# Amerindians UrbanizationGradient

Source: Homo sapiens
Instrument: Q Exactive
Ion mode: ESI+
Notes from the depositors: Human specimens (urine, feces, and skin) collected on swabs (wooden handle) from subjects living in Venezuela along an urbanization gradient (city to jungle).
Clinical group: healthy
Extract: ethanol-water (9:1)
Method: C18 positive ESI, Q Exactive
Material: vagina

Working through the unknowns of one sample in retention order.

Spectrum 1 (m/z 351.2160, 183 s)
81.070   1.3 C6H9+
93.070   1.5 C7H9+
99.044   2.4 C5H7O2+
107.086   1.6 C8H11+
109.065   4.8 C7H9O+
111.081   1.3 C7H11O+
125.096   2.0
127.075   1.5 C7H11O2+
235.094   21.8 C11H16NaO4+
251.125   2.1 C12H20NaO4+
277.105   2.2
293.136   5.2 C14H22NaO5+
333.205   2.1 C18H30NaO4+
351.215   100.0 C18H32NaO5+ precursor
Annotation: Ion formula probably C18H32NaO5+.

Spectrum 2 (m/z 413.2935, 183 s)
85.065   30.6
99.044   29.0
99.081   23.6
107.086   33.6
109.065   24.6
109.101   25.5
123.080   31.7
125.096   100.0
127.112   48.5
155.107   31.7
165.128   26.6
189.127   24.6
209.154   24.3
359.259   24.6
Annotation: By mass alone: 109.101 C8H13+, 107.086 C8H11+.

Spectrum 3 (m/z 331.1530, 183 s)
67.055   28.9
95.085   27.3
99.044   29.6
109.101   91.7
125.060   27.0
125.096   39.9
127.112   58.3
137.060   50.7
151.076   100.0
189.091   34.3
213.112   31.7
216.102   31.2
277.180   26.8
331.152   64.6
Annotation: By mass alone: 109.101 C8H13+, 95.085 C7H11+, 67.055 C5H7+. Tentative formulas, best first: C19H23O5+ 0.43.

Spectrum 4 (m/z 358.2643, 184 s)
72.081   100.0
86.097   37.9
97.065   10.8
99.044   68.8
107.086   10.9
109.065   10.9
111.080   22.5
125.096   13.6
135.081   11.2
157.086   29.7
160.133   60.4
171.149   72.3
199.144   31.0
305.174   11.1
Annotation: By mass alone: 157.086 C8H13O3+, 107.086 C8H11+, 86.097 C5H12N+, 72.081 C4H10N+.

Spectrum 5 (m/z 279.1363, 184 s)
81.070   7.5 C6H9+
107.049   12.5 C7H7O+
109.065   7.7 C7H9O+
117.070   11.6 C9H9+
123.044   5.8 C7H7O2+
131.049   7.5 C9H7O+
135.081   11.4 C9H11O+
199.076   10.9 C13H11O2+
211.076   68.5 C14H11O2+
223.076   8.6 C15H11O2+
225.091   60.4 C15H13O2+
232.170   9.1
237.091   60.7 C16H13O2+
279.137   100.0 C19H19O2+ precursor
Annotation: [M+H]+ of C19H18O2; a weak lead is Oc1ccc2cc1Oc1ccc(cc1)CCC=CC=CC2 or something close to it.
Possible structures for C19H18O2 [M+H]+ (probability): Oc1ccc2cc1Oc1ccc(cc1)CCC=CC=CC2 (0.41); Oc1ccc2cc1-c1cc(ccc1O)CCC=CC=CC2 (0.03); something else (0.56)

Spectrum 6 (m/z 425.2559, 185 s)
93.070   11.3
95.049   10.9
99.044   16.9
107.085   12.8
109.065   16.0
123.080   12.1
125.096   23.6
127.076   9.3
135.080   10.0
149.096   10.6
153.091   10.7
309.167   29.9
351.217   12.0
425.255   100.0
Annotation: By mass alone: 107.085 C8H11+, 93.070 C7H9+.

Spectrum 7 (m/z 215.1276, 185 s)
67.055   12.9 C5H7+
81.070   13.3 C6H9+
91.054   18.9 C7H7+
93.070   11.5 C7H9+
95.086   22.6 C7H11+
105.070   12.3 C8H9+
107.086   14.9 C8H11+
109.101   26.6 C8H13+
133.101   100.0
151.112   58.4 C10H15O+
157.102   12.1
161.096   19.1 C11H13O+
179.107   17.1 C11H15O2+
215.127   83.1 C11H19O4+ precursor
Annotation: Tentatively the lipid FA 11:2;O2 (C11H18O4, [M+H]+).

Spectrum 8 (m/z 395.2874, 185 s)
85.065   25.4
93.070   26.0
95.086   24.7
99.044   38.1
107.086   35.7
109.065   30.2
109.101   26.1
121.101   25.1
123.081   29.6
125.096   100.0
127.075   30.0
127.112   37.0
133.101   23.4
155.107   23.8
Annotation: By mass alone: 109.101 C8H13+, 107.086 C8H11+, 95.086 C7H11+, 93.070 C7H9+.

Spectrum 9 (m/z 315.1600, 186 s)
81.070   21.3 C6H9+
97.101   13.3 C7H13+
107.049   11.8 C7H7O+
107.086   13.8 C8H11+
109.065   45.6 C7H9O+
111.081   13.1 C7H11O+
125.096   25.8
127.075   12.5 C7H11O2+
186.020   12.3
189.112   16.5 C9H17O4+
211.075   79.2 C14H11O2+
225.091   31.9 C15H13O2+
237.091   27.5 C16H13O2+
279.137   100.0 C19H19O2+
Annotation: Ion C19H23O4+, likely [M+H]+ of C19H22O4; structure open.
Possible structures for C19H22O4 [M+H]+ (probability): Oc1ccc2cc1Oc1ccc(cc1)CCC(O)CC(O)CC2 (0.16); Oc1ccc2cc1-c1cc(ccc1O)CCC(O)CC(O)CC2 (0.06); something else (0.78)

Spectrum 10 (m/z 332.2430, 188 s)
71.049   24.0 C4H7O+
81.070   24.2 C6H9+
95.049   25.5 C6H7O+
99.044   28.9 C5H7O2+
107.086   29.4 C8H11+
109.065   63.4 C7H9O+
123.080   28.6
125.096   61.7
127.112   30.8 C8H15O+
141.091   24.6 C8H13O2+
155.107   34.8 C9H15O2+
261.185   24.0 C17H25O2+
279.195   100.0 C17H27O3+
297.205   42.5 C17H29O4+
Annotation: Ion C17H34NO5+, likely [M+NH4]+ of C17H30O5; structure open.

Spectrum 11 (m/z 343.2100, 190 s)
59.050   100.0 C3H7O+
71.049   9.3 C4H7O+
81.070   6.5 C6H9+
83.049   6.7 C5H7O+
93.070   5.7 C7H9+
95.086   8.1 C7H11+
99.044   11.8 C5H7O2+
107.086   7.2 C8H11+
109.065   7.3 C7H9O+
111.080   6.0 C7H11O+
123.080   5.7
125.096   7.9
127.075   6.1 C7H11O2+
181.050   35.4 C9H9O4+
Annotation: Ion formula probably C18H31O6+.

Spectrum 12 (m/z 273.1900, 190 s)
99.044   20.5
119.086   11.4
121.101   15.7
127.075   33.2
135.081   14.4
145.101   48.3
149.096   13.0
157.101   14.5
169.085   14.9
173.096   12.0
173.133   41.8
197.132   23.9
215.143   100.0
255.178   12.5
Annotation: No annotation.

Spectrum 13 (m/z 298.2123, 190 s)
81.070   6.7 C6H9+
93.070   5.9 C7H9+
99.044   8.2 C5H7O2+
107.049   31.4 C7H7O+
109.065   11.7 C7H9O+
111.080   7.7 C7H11O+
114.066   100.0 C4H8N3O+
125.096   6.0
139.112   7.8 C9H15O+
160.108   5.9 C6H14N3O2+
234.160   7.5 C13H20N3O+
252.171   47.8 C13H22N3O2+
275.058   7.4
298.212   19.6 C15H28N3O3+ precursor
Annotation: Ion C15H28N3O3+, likely [M+H]+ of C15H27N3O3; structure open. A better scan would help confirm this.

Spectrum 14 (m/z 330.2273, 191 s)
99.044   41.9 C5H7O2+
125.096   64.1
127.075   47.8 C7H11O2+
133.101   29.6
149.096   39.8 C10H13O+
151.112   38.5 C10H15O+
153.091   39.0 C9H13O2+
167.107   75.7 C10H15O2+
169.086   25.8 C9H13O3+
195.102   96.9
209.117   43.7
259.169   31.2 C17H23O2+
277.179   55.8 C17H25O3+
295.190   100.0 C17H27O4+
Annotation: Ion formula probably C17H32NO5+.

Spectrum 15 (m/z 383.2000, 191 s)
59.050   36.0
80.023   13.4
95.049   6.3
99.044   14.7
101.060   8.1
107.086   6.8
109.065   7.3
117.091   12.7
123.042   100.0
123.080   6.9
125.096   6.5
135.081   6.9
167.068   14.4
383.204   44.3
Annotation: By mass alone: 107.086 C8H11+, 80.023 C3H2N3+, 59.050 C3H7O+.
